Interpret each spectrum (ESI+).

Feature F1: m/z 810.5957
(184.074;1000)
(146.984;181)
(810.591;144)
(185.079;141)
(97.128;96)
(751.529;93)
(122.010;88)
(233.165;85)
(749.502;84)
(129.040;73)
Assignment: C46H85NO8P+; most likely C46H84NO8P as [M+H]+. No structure assigned. Class: Glycerophospholipids. (p = 0.76). Elutes at 627 s.
Fragment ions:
  810.591 = C46H85NO8P+ (precursor)
  751.529 = C43H76O8P+ (C3H9N lost)
  184.074 = C5H15NO4P+
  146.984 = C4H4O4P+

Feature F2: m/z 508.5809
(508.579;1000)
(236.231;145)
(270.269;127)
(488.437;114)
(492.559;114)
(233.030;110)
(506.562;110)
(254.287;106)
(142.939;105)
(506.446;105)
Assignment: Ion formula probably C35H74N+. Elutes at 649 s.

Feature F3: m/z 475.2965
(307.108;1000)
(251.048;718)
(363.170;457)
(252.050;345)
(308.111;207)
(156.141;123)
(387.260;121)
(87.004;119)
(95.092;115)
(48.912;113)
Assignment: Ion formula probably C28H44O4P+. Class: Organic phosphoric acids and derivatives. (p = 0.81). Elutes at 629 s.
Fragment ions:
  363.170 = C20H28O4P+ (C8H16 lost)
  307.108 = C16H20O4P+ (C12H24 lost)
Structure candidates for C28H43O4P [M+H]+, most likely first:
  CC(C)(C)CC(C)(C)c1ccc(OP(=O)(O)Oc2ccc(C(C)(C)CC(C)(C)C)cc2)cc1, p=18%
  bis(2,4-ditert-butylphenyl) hydrogen phosphate, CC(C)(C)c1ccc(OP(=O)(O)Oc2ccc(C(C)(C)C)cc2C(C)(C)C)c(C(C)(C)C)c1, p=6%
  bis(4-tert-butylphenyl) 2-ethylhexyl phosphate, CCCCC(CC)COP(=O)(Oc1ccc(C(C)(C)C)cc1)Oc1ccc(C(C)(C)C)cc1, p=6%
  bis(4-octylphenyl) hydrogen phosphate, CCCCCCCCc1ccc(OP(=O)(O)Oc2ccc(CCCCCCCC)cc2)cc1, p=5%
  2-hexyldecyl diphenyl phosphate, CCCCCCCCC(CCCCCC)COP(=O)(Oc1ccccc1)Oc1ccccc1, p=4%
  none of these, p=61%

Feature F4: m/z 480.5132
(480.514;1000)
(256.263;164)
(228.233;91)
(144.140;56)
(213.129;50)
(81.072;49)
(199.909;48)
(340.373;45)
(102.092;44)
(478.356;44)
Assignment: Ion formula probably C32H66NO+. Elutes at 713 s.

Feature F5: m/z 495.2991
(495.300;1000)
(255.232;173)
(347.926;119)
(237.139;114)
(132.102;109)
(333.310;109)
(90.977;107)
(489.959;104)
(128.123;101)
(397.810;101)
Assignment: Ion formula probably C29H45NaO3P+. This ion alone may not settle the call. Elutes at 585 s.

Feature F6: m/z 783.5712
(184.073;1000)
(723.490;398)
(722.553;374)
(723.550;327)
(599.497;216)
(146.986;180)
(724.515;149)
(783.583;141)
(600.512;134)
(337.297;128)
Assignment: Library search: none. No formula scored well. Neutral losses: C2H4O2 to 723.550. Elutes at 666 s.

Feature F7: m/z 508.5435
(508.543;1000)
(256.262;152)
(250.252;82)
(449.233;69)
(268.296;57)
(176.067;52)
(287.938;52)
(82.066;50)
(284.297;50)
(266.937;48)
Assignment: Ion formula probably C34H70NO+. This scan alone may not settle the call. Elutes at 723 s.

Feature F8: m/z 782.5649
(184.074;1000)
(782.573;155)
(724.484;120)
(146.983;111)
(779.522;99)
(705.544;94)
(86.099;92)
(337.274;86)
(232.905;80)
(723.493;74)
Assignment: Ion formula probably C42H82NNaO8P+. (p = 0.69). Elutes at 639 s.
Fragment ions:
  782.573 = C42H82NNaO8P+ (precursor)
  724.484 = C38H72NNaO8P+ (C4H10 lost)
  723.493 = C39H73NaO8P+ (C3H9N lost)
  337.274 = C21H37O3+
  146.983 = C2H5NaO4P+

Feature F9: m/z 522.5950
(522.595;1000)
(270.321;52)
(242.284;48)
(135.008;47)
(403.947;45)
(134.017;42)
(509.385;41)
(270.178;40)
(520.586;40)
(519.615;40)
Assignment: Ion formula probably C36H76N+. Elutes at 735 s.

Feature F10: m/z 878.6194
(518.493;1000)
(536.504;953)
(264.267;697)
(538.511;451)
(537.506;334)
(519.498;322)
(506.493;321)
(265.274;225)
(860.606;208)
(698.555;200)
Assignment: Tentatively the lipid Hex2Cer 34:1;O3 (C46H87NO14, [M+H]+). (p = 0.84). Elutes at 605 s.
Fragment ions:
  860.606 = C46H86NO13+ (H2O lost)
  698.555 = C40H76NO8+ (C6H12O6 lost)
  536.504 = C34H66NO3+
  518.493 = C34H64NO2+
  506.493 = C33H64NO2+
  264.267 = C18H34N+

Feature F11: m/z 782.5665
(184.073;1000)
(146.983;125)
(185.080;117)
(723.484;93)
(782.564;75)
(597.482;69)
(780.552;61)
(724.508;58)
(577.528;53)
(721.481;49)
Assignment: Probably PC 36:4, C44H80NO8P, as [M+H]+. (p = 0.75). Elutes at 609 s.
Fragment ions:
  782.564 = C44H81NO8P+ (precursor)
  597.482 = C32H70O7P+ (C12H11NO lost)
  577.528 = C34H74O4P+
  184.073 = C5H15NO4P+

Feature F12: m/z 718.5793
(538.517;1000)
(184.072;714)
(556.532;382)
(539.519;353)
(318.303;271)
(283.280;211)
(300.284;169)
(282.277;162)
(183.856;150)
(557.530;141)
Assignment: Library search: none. No formula scored well. Neutral losses: C6H12O6 to 538.517. Elutes at 624 s.

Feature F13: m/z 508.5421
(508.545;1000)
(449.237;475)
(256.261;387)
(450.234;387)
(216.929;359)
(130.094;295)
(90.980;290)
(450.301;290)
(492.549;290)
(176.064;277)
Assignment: Ion formula probably C34H70NO+. This scan alone may not settle the call. Some main peaks are unassigned, so the spectrum may be mixed. Elutes at 771 s.

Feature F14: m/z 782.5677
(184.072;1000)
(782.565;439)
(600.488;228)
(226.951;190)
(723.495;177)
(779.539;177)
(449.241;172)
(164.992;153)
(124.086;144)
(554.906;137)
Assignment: C44H81NO8P+; most likely C44H80NO8P as [M+H]+. No structure assigned. Elutes at 786 s.

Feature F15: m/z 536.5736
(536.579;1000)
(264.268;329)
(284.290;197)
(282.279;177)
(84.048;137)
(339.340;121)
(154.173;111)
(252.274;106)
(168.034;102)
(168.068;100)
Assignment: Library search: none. No formula scored well. Elutes at 614 s.

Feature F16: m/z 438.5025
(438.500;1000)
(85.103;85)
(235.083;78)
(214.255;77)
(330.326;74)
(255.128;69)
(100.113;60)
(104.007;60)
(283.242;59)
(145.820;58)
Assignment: Ion formula probably C30H64N+. Elutes at 682 s.

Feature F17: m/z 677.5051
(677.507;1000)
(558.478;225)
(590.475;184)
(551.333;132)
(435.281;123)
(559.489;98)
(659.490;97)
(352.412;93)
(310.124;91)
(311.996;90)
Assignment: Ion formula probably C37H70N2NaO7+. The call may need more than this one scan. (p = 0.56). Elutes at 683 s.
Fragment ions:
  677.507 = C37H70N2NaO7+ (precursor)
  559.489 = C33H67O6+ (C4H3N2NaO lost)
  558.478 = C35H62N2O3+•
  435.281 = C22H40N2NaO5+
Structure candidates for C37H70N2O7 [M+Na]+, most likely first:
  CC(C)CCCCCCCCCCCC(=O)OC(CCCCCCCCCCCC(C)C)CC(=O)NCC(=O)NC(CO)C(=O)O, p=26%
  NAGlySer 15:0/17:0, CCCCCCCCCCCCCCC(=O)OC(CCCCCCCC)CCCCCCCC(=O)NCC(=O)NC(CO)C(=O)O, p=4%
  CCCC(C)CCCCCCCCCC(CC(=O)NCC(=O)NC(CO)C(=O)O)OC(=O)CCCCCCCCCCCC(C)C, p=3%
  none of these, p=67%

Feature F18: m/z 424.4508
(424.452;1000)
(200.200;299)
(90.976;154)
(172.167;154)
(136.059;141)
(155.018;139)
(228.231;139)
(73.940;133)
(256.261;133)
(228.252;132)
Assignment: Ion formula probably C28H58NO+. Some main peaks are unassigned, so the spectrum may be mixed. Elutes at 741 s.

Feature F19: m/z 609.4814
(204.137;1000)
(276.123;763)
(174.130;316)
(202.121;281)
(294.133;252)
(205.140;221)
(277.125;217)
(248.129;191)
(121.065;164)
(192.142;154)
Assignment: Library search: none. No formula scored well. Elutes at 624 s.

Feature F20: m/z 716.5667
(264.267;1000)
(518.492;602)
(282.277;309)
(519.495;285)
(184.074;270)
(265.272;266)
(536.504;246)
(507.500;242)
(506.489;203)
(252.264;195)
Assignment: C40H78NO9+; most likely C40H77NO9 as [M+H]+. No structure assigned. Class: Sphingolipids. (p = 0.99). Elutes at 637 s.
Fragment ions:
  536.504 = C34H66NO3+ (C6H12O6 lost)
  518.492 = C34H64NO2+ (C6H14O7 lost)
  264.267 = C18H34N+
  184.074 = C9H12O4+•

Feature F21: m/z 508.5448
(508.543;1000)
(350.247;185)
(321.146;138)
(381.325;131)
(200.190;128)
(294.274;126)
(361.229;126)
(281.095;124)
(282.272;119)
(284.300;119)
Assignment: Ion formula probably C34H70NO+. This scan alone may not settle the call. Some main peaks are unassigned, so the spectrum may be mixed. Elutes at 747 s.

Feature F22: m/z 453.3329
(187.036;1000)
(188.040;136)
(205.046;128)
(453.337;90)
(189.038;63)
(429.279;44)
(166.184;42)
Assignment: Ion formula probably C30H45O3+. This scan alone may not settle the call. Some main peaks are unassigned, so the spectrum may be mixed. Elutes at 653 s.

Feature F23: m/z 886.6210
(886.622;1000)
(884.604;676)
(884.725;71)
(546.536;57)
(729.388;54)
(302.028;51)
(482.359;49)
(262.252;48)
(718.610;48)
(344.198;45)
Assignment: Composition C46H89NNaO13+; not identified further. This ion alone may not settle the call. Elutes at 645 s.

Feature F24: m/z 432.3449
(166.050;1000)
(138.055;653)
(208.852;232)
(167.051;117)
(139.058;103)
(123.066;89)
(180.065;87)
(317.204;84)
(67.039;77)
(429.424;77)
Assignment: Ion formula probably C27H46NO3+. This scan alone may not settle the call. (p = 0.89). Elutes at 563 s.
Fragment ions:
  180.065 = C9H10NO3+
  166.050 = C8H8NO3+
  138.055 = C7H8NO2+

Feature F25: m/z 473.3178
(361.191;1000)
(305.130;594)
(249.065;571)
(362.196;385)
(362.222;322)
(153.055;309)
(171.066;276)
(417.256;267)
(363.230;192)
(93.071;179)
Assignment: Composition C29H46O3P+; not identified further. This scan alone may not settle the call. Elutes at 584 s.

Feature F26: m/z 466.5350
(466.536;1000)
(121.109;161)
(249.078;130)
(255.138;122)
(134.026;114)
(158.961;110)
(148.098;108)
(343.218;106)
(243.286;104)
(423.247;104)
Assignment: Ion formula probably C32H68N+. Elutes at 739 s.

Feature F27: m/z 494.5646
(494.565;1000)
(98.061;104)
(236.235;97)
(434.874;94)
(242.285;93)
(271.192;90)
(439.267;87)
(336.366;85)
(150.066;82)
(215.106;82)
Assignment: Ion formula probably C34H72N+. Elutes at 601 s.

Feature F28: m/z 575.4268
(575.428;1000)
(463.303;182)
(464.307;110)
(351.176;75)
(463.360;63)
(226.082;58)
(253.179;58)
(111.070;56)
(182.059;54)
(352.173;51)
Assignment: Ion formula probably C33H60NaO6+. This scan alone may not settle the call. Elutes at 689 s.

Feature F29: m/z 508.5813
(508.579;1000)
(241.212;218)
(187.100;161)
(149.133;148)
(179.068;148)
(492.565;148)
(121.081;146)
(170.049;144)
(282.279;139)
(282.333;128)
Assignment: Ion formula probably C35H74N+. This scan alone may not settle the call. Some main peaks are unassigned, so the spectrum may be mixed. Elutes at 611 s.

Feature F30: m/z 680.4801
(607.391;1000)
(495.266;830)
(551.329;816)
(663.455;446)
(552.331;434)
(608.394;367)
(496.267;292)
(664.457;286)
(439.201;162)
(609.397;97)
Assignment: [M+NH4]+ of C42H63O4P, probably Tris(2,4-di-tert-butylphenyl)phosphate, CC(C)(C)c1ccc(OP(=O)(Oc2ccc(C(C)(C)C)cc2C(C)(C)C)Oc2ccc(C(C)(C)C)cc2C(C)(C)C)c(C(C)(C)C)c1. Class: Organic phosphoric acids and derivatives. (p = 0.74). Elutes at 755 s.
Fragment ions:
  664.457 = C42H65O4P+•
  663.455 = C42H64O4P+ (NH3 lost)
  607.391 = C38H56O4P+ (C4H11N lost)
  551.329 = C34H48O4P+ (C8H19N lost)
  495.266 = C30H40O4P+ (C12H27N lost)
  439.201 = C26H32O4P+
Structure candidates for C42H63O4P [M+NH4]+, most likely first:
  Tris(2,4-di-tert-butylphenyl)phosphate, CC(C)(C)c1ccc(OP(=O)(Oc2ccc(C(C)(C)C)cc2C(C)(C)C)Oc2ccc(C(C)(C)C)cc2C(C)(C)C)c(C(C)(C)C)c1, p=74%
  none of these, p=26%

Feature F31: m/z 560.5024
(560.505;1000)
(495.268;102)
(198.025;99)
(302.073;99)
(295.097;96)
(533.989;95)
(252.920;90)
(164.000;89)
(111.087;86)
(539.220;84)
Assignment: Composition C34H67NNaO3+; not identified further. This ion alone may not settle the call. Elutes at 742 s.

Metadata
Organism or sample type: Homo sapiens
Instrument: maXis
Method: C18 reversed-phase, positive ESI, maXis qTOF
Material: sputum
Data set: Cross Sectional CF Sputum Samples
Tags: cystic fibrosis, sputum
